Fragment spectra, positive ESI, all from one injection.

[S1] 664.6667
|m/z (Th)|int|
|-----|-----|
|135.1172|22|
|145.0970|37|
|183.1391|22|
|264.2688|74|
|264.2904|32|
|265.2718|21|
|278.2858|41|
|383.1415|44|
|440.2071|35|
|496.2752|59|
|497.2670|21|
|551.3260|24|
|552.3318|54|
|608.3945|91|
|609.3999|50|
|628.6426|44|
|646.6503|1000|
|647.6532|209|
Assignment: A weak lead: Cer 43:1;O2, C43H85NO3, [M+H]+. RT = 447 s.
Peaks: 264.2688 = C18H34N+; 278.2858 = C19H36N+; 628.6426 = C43H82NO+; 646.6503 = C43H84NO2+

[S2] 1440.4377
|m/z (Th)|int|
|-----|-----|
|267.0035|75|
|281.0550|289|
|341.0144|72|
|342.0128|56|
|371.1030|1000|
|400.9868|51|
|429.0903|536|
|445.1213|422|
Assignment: Likely siloxane background ion. This scan alone may not settle the call. RT = 448 s

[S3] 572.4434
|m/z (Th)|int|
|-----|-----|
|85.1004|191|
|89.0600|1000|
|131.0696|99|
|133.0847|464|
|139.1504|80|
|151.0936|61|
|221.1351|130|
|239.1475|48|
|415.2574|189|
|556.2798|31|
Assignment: C28H62NO10+; most likely C28H58O10 as [M+NH4]+. No structure assigned. This scan alone may not settle the call. RT = 449 s.
Peaks: 85.1004 = C6H13+; 89.0600 = C4H9O2+; 131.0696 = C6H11O3+; 239.1475 = C10H23O6+
Ranked candidates for C28H58O10 [M+NH4]+: CCCCCCCCCCOCCOCCOCCOCCOCCOCCOCCOCCOCCO (0.31); none of these (0.69)

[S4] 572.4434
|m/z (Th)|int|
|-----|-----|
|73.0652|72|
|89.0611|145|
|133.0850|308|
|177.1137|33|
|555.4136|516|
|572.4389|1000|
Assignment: Ion formula C28H62NO10+; adduct and structure open. This scan alone may not settle the call. RT = 449 s

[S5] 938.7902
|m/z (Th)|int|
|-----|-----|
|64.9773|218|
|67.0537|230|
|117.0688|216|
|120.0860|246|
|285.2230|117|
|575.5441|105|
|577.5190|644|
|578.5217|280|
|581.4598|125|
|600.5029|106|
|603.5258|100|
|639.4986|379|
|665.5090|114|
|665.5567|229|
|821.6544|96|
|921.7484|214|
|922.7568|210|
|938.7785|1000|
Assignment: Best ion formula, uncertain: C57H105NNaO7+. This ion alone may not settle the call. RT = 450 s.
Peaks: 67.0537 = C5H7+; 117.0688 = C9H9+; 639.4986 = C39H68NaO5+; 665.5090 = C41H70NaO5+; 921.7484 = C57H102NaO7+; 922.7568 = C57H103NaO7+•; 938.7785 = C57H105NNaO7+ precursor

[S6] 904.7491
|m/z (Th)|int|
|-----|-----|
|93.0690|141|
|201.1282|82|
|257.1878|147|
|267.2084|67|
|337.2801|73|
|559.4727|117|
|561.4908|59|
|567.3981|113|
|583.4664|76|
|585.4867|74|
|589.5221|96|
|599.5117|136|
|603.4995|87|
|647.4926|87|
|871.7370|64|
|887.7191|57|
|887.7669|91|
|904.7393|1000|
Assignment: Best ion formula, uncertain: C58H98NO6+. Class: Glycerolipids. RT = 455 s.
Peaks: 93.0690 = C7H9+; 201.1282 = C14H17O+; 559.4727 = C36H63O4+; 585.4867 = C38H65O4+; 603.4995 = C38H67O5+; 647.4926 = C42H65NO4+•; 904.7393 = C58H98NO6+ precursor

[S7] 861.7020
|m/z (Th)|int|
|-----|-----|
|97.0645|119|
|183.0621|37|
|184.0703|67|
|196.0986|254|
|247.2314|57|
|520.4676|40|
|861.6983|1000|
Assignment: Best ion formula, uncertain: C54H94NaO6+. This ion alone may not settle the call. RT = 460 s

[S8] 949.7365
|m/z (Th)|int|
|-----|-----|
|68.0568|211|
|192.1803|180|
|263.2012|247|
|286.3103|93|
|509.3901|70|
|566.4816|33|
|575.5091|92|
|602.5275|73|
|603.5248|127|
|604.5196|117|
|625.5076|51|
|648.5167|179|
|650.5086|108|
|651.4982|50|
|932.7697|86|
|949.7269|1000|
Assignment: Best ion formula, uncertain: C61H98NaO6+. This ion alone may not settle the call. RT = 461 s

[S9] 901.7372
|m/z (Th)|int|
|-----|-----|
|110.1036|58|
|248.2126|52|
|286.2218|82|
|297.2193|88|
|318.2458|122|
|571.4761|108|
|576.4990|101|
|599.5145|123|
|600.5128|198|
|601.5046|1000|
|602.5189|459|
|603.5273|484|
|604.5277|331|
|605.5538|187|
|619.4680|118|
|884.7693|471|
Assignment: Best ion formula, uncertain: C57H98NaO6+. This ion alone may not settle the call. RT = 467 s

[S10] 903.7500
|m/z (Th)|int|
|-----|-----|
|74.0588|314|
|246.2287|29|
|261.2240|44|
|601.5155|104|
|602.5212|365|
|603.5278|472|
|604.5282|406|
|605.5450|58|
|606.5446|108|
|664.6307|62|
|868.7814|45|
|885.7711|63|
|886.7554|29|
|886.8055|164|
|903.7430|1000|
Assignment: Best ion formula, uncertain: C57H100NaO6+. This spectrum alone may not be enough to confirm it. RT = 472 s

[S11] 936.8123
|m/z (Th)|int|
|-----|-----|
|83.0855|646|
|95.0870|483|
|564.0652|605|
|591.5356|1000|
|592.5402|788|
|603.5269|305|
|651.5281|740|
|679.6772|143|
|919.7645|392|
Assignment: C60H106NO6+; most likely C60H102O6 as [M+NH4]+. No structure assigned. Class: Glycerolipids. RT = 475 s.
Peaks: 83.0855 = C6H11+; 591.5356 = C38H71O4+; 679.6772 = C48H87O+

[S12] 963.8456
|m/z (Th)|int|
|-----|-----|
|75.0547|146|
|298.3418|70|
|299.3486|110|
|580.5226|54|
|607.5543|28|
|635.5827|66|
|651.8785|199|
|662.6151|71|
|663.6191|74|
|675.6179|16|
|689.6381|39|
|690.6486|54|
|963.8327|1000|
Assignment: Ion formula C61H112NaO6+; adduct and structure open. This ion alone may not settle the call. RT = 492 s

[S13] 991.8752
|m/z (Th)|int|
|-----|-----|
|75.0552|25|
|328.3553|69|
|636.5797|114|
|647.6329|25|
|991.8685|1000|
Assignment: Best ion formula, uncertain: C63H116NaO6+. RT = 495 s

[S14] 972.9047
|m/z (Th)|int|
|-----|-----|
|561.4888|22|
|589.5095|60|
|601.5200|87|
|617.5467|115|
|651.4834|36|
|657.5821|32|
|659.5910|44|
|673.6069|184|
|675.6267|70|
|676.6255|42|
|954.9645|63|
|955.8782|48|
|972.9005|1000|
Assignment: Ion formula C62H118NO6+; adduct and structure open. Class: Glycerolipids. RT = 497 s.
Peaks: 561.4888 = C36H65O4+; 589.5095 = C37H67NO4+•; 601.5200 = C39H69O4+; 617.5467 = C40H73O4+; 657.5821 = C43H77O4+; 675.6267 = C44H83O4+; 676.6255 = C43H82NO4+; 972.9005 = C62H118NO6+ precursor

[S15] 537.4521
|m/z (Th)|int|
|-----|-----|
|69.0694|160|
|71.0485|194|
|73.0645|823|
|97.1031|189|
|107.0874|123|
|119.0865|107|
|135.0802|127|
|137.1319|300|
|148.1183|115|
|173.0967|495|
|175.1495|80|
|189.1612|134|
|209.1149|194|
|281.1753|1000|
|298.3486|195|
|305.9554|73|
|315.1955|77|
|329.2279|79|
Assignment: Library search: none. Formula: undetermined. Small ions: 137.1319 C10H17+, 119.0865 C9H11+, 69.0694 C5H9+. RT = 505 s

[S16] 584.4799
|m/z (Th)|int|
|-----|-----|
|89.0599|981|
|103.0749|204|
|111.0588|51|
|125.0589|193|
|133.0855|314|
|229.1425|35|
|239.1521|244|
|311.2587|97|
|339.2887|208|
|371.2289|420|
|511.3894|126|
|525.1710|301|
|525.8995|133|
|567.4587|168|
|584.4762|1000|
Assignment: Best ion formula, uncertain: C30H66NO9+. This scan alone may not settle the call. RT = 543 s.
Peaks: 89.0599 = C4H9O2+; 103.0749 = C5H11O2+; 125.0589 = C7H9O2+; 133.0855 = C6H13O3+; 239.1521 = C13H21NO3+•; 311.2587 = C19H35O3+; 371.2289 = C16H35O9+; 584.4762 = C30H66NO9+ precursor

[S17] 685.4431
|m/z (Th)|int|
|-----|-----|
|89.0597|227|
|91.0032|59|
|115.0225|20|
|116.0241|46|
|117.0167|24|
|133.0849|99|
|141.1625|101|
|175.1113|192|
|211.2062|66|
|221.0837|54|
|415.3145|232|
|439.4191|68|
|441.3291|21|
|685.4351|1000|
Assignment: Tentatively Tris(2,4-di-tert-butylphenyl)phosphate, CC(C)(C)c1ccc(OP(=O)(Oc2ccc(C(C)(C)C)cc2C(C)(C)C)Oc2ccc(C(C)(C)C)cc2C(C)(C)C)c(C(C)(C)C)c1 or a related isomer (C42H63O4P, [M+Na]+). This ion alone may not settle the call. RT = 550 s.
Peaks: 116.0241 = C6H5NaO+•; 141.1625 = C10H21+; 175.1113 = C12H15O+; 211.2062 = C14H27O+; 685.4351 = C42H63NaO4P+ precursor

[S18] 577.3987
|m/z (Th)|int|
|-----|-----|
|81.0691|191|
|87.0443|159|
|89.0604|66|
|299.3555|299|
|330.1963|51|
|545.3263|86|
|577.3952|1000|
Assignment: Best ion formula, uncertain: C28H58NaO10+. This ion alone may not settle the call. RT = 567 s

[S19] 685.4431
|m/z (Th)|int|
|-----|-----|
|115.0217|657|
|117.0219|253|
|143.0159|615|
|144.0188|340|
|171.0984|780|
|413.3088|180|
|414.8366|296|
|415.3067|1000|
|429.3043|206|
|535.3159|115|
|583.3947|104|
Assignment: Best ion formula, uncertain: C42H63NaO4P+. This ion alone may not settle the call. RT = 572 s

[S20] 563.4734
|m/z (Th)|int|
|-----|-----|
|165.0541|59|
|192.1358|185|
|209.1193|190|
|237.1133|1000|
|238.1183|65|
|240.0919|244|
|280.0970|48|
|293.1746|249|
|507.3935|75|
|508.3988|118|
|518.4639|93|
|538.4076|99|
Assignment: Best ion formula, uncertain: C35H63O5+. RT = 581 s.
Peaks: 165.0541 = C9H9O3+; 237.1133 = C13H17O4+; 293.1746 = C17H25O4+

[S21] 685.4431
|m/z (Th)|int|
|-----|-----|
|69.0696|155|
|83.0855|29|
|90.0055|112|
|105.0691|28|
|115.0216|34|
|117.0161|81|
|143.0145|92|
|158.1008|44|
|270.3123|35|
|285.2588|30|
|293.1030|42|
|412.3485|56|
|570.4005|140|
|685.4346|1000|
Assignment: Best ion formula, uncertain: C42H63NaO4P+. This ion alone may not settle the call. RT = 596 s

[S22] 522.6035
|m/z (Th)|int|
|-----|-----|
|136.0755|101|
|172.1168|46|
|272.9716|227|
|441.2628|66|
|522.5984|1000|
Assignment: Best ion formula, uncertain: C36H76N+. RT = 603 s

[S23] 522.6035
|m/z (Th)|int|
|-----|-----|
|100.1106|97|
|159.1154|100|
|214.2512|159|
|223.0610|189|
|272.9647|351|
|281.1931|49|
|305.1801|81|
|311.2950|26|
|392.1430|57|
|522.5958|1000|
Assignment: Best ion formula, uncertain: C36H76N+. This scan alone may not settle the call. RT = 619 s

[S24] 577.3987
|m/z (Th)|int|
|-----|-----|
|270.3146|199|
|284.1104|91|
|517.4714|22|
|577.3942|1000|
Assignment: Best ion formula, uncertain: C28H58NaO10+. This ion alone may not settle the call. RT = 627 s

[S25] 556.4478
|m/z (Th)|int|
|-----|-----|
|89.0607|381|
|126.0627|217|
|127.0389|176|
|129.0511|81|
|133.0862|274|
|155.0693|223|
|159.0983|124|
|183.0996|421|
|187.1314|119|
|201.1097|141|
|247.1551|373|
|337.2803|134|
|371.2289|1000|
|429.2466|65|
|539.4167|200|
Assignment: [M+NH4]+ of C28H58O9; probably Octaethylene glycol monododecyl ether, CCCCCCCCCCCCOCCOCCOCCOCCOCCOCCOCCOCCO or a near isomer. RT = 632 s.
Peaks: 89.0607 = C4H9O2+; 127.0389 = C6H7O3+; 133.0862 = C6H13O3+; 155.0693 = C8H11O3+; 187.1314 = C10H19O3+; 247.1551 = C12H23O5+; 371.2289 = C16H35O9+; 539.4167 = C28H59O9+
Ranked candidates for C28H58O9 [M+NH4]+: Octaethylene glycol monododecyl ether, CCCCCCCCCCCCOCCOCCOCCOCCOCCOCCOCCOCCO (0.72); none of these (0.28)

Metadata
MS platform: 6560 Q-TOF LC/MS
Study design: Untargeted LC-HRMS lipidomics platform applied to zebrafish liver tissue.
Run type: pooled QC
Dataset: Lipidomics of zebrafish liver tissues
Repository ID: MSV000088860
